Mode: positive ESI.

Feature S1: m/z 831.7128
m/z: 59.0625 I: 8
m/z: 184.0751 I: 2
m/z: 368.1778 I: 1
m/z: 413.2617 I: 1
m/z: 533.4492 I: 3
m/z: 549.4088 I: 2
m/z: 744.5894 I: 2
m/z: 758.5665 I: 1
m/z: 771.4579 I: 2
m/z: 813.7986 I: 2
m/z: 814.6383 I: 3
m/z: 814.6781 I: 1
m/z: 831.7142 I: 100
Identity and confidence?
Best ion formula, uncertain: C51H95N2O6+. Another ion of the same compound would help confirm this. Retention 582 s.

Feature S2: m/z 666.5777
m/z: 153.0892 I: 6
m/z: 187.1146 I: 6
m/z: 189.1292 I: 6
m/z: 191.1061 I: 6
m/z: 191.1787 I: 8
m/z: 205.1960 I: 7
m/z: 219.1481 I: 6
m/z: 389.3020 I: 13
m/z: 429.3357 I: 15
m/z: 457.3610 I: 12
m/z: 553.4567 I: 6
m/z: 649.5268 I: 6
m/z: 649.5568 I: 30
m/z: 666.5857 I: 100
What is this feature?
Composition C44H76NO3+; not identified further. This scan alone may not settle the call. Retention 589 s.

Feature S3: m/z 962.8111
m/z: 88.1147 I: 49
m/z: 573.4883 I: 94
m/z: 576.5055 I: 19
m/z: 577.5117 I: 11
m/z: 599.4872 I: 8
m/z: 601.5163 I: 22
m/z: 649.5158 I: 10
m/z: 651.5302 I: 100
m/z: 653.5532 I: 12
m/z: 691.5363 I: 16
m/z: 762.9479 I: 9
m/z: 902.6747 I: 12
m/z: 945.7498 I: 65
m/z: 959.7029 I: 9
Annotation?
Best ion formula, uncertain: C62H108NO6+. This scan alone may not settle the call. Retention 588 s.

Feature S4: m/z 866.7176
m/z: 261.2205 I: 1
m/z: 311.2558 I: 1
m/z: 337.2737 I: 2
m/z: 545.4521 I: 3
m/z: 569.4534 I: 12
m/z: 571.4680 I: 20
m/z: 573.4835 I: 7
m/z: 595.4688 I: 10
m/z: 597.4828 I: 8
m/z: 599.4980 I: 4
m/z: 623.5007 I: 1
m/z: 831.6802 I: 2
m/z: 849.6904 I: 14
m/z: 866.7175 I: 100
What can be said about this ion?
Composition C55H96NO6+; not identified further. Retention 580 s.

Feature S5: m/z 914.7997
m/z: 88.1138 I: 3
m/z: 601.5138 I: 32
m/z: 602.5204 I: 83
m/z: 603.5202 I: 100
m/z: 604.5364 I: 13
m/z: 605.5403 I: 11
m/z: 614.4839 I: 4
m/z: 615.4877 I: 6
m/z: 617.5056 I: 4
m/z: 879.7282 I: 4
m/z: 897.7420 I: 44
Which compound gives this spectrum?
Best ion formula, uncertain: C58H106NO6+. The selected precursor is its M+2 isotope peak. Retention 590 s.

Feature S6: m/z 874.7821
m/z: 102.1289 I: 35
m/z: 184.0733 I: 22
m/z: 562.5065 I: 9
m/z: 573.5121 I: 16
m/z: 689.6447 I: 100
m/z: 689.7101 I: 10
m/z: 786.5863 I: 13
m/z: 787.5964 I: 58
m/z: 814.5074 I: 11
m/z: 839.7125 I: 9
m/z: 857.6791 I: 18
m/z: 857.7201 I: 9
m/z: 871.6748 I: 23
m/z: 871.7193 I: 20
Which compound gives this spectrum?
Best ion formula, uncertain: C55H104NO6+. Class: Glycerolipids. Retention 582 s.
Annotated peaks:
- m/z 689.6447 C45H85O4+ (C10H19NO2 lost)
- m/z 573.5121 C34H69O6+
- m/z 562.5065 C32H68NO6+
- m/z 184.0733 C9H12O4+•

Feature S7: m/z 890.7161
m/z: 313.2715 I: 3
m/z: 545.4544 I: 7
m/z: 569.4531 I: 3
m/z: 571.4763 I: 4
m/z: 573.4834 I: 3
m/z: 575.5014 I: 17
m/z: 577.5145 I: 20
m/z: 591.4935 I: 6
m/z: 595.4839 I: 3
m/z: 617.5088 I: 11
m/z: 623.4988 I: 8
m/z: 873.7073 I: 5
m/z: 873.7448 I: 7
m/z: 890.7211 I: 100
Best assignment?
Composition C57H96NO6+; not identified further. This scan alone may not settle the call. Retention 584 s.

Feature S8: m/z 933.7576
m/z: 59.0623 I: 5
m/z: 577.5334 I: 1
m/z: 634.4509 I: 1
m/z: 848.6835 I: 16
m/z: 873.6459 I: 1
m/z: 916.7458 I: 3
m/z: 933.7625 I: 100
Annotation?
Best ion formula, uncertain: C59H101N2O6+. Another ion of the same compound would help confirm this. Retention 585 s.
Annotated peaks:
- m/z 933.7625 C59H101N2O6+ (precursor)
- m/z 916.7458 C59H98NO6+ (NH3 lost)
- m/z 848.6835 C54H90NO6+ (C5H11N lost)
- m/z 634.4509 C40H60NO5+

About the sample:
Organism: Homo sapiens
This injection: material: plasma; clinical group: control
Data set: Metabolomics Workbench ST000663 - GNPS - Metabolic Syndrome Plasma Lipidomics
